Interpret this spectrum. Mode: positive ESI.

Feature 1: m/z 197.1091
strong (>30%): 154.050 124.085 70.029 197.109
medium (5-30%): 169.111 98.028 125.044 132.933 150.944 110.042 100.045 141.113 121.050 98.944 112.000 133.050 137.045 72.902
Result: No confident formula. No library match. tR 0.5 min.

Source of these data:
Organism listed for the study: Skin microbe isolates
Instrument: impact HD
Sample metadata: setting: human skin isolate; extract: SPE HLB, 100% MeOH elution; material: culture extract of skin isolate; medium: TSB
Project: Human Skin Microbiome Isolates
